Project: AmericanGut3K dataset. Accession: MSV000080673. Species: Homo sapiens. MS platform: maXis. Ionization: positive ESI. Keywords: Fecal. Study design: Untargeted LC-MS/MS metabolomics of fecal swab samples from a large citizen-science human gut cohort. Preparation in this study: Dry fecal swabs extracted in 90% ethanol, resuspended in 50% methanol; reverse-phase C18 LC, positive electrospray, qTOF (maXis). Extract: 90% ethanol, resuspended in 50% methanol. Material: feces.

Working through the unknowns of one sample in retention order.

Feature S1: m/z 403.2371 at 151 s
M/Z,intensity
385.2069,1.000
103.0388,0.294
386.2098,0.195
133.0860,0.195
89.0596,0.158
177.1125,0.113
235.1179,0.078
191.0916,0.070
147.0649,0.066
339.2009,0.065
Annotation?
Probably not a sample metabolite as such: magnesium adduct ion, MgC14H36N4O6Na+. Confidence 0.73.

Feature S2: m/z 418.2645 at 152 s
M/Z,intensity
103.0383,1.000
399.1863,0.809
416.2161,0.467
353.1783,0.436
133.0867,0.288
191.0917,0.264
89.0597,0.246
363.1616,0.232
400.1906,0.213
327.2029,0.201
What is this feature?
Low-mass fragments fit 89.0597 C4H9O2+. Commonly read as 89.0597 (polyethylene glycol unit), though other structures fit.

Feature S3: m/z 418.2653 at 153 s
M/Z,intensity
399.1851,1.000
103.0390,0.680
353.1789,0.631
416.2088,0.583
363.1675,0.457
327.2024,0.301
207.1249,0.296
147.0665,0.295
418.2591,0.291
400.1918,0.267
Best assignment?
Losses from the precursor: C3H9NO2 to 327.2024. Low-mass fragments fit 147.0665 C7H7N4+, 103.0390 C4H7O3+.

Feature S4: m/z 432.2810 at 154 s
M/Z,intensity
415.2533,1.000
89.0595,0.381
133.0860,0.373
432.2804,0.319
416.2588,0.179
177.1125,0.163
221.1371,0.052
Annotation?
Losses from the precursor: NH3 to 415.2533. Main product ions: 415.2533 C18H39O10+, 177.1125 C8H17O4+, 89.0595 C4H9O2+. [M+NH4]+ of C18H38O10, probably Nonaethylene glycol, OCCOCCOCCOCCOCCOCCOCCOCCOCCO. Class: Organooxygen compounds. Confidence 0.87.
Structure candidates for C18H38O10 [M+NH4]+, most likely first: Nonaethylene glycol, OCCOCCOCCOCCOCCOCCOCCOCCOCCO, p=87% | other, p=13%

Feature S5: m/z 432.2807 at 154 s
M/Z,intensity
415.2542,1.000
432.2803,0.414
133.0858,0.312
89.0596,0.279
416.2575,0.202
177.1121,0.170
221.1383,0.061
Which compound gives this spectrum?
Losses from the precursor: NH3 to 415.2542. [M+NH4]+ of C18H38O10, probably Nonaethylene glycol, OCCOCCOCCOCCOCCOCCOCCOCCOCCO. Confidence 0.87.
Structure candidates for C18H38O10 [M+NH4]+, most likely first: Nonaethylene glycol, OCCOCCOCCOCCOCCOCCOCCOCCOCCO, p=87% | other, p=13%

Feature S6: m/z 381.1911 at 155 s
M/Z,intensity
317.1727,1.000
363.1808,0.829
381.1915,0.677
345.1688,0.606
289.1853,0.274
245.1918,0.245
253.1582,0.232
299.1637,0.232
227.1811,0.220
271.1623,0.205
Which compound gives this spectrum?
Losses from the precursor: H2O to 363.1808, 2 H2O to 345.1688. Fragments: 363.1808 C20H27O6+, 345.1688 C20H25O5+. Ion C20H29O7+, likely [M+H]+ of C20H28O7; structure open.

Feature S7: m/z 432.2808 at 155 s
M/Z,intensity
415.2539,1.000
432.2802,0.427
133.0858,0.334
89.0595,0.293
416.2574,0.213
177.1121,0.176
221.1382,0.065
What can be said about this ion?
Losses from the precursor: NH3 to 415.2539. Fragment formulas: 415.2539 C18H39O10+, 177.1121 C8H17O4+, 89.0595 C4H9O2+. [M+NH4]+ of C18H38O10, probably Nonaethylene glycol, OCCOCCOCCOCCOCCOCCOCCOCCOCCO. Confidence 0.87.
Structure candidates for C18H38O10 [M+NH4]+, most likely first: Nonaethylene glycol, OCCOCCOCCOCCOCCOCCOCCOCCOCCO, p=87% | other, p=13%

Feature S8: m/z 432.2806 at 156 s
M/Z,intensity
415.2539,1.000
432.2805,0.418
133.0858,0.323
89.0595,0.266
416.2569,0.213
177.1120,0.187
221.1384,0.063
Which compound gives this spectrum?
Losses from the precursor: NH3 to 415.2539. Peaks explained: 415.2539 C18H39O10+, 177.1120 C8H17O4+, 89.0595 C4H9O2+. [M+NH4]+ of C18H38O10, probably Nonaethylene glycol, OCCOCCOCCOCCOCCOCCOCCOCCOCCO. Class: Organooxygen compounds. Confidence 0.87.
Structure candidates for C18H38O10 [M+NH4]+, most likely first: Nonaethylene glycol, OCCOCCOCCOCCOCCOCCOCCOCCOCCO, p=87% | other, p=13%

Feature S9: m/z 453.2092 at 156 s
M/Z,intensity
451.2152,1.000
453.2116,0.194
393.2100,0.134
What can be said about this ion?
The ion is C18H38KO10+. This ion alone may not settle the call. Much of the strong signal is not assigned to this ion.

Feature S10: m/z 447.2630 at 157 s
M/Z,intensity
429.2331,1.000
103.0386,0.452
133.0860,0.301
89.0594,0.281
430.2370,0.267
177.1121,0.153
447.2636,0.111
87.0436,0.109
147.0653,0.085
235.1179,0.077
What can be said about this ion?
Low-mass fragments fit 147.0653 C6H11O4+, 103.0386 C4H7O3+, 89.0594 C4H9O2+, 87.0436 C4H7O2+. Commonly read as 89.0594 (polyethylene glycol unit), though other structures fit.

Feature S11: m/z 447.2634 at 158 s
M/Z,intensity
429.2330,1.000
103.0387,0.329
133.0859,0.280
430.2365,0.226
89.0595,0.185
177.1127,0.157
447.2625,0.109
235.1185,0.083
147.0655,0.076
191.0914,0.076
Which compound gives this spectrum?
Low-mass fragments fit 147.0655 C6H11O4+, 103.0387 C4H7O3+, 89.0595 C4H9O2+. Commonly read as 89.0595 (polyethylene glycol unit), though other structures fit.

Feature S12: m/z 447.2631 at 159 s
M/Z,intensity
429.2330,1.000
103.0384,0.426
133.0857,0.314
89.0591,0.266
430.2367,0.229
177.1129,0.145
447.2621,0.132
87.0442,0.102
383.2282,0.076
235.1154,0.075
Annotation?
Low-mass fragments fit 103.0384 C4H7O3+, 89.0591 C4H9O2+, 87.0442 C4H7O2+. Commonly read as 89.0591 (polyethylene glycol unit), though other structures fit.

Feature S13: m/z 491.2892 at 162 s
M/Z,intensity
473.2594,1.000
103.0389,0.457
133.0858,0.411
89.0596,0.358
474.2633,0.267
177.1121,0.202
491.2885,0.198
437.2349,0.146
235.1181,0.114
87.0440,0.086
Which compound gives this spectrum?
Low-mass fragments fit 103.0389 C4H7O3+, 89.0596 C4H9O2+, 87.0440 C4H7O2+. Commonly read as 89.0596 (polyethylene glycol unit), though other structures fit.

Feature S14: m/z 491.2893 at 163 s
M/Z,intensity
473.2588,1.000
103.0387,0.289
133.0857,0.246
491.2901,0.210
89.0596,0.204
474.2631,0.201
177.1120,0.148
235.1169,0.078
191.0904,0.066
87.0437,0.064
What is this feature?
Low-mass fragments fit 103.0387 C4H7O3+, 89.0596 C4H9O2+, 87.0437 C4H7O2+. Commonly read as 89.0596 (polyethylene glycol unit), though other structures fit.

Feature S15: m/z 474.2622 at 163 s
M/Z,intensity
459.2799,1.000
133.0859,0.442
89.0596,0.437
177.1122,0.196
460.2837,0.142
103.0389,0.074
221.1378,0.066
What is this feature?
Low-mass fragments fit 103.0389 C4H7O3+, 89.0596 C4H9O2+. Commonly read as 89.0596 (polyethylene glycol unit), though other structures fit.
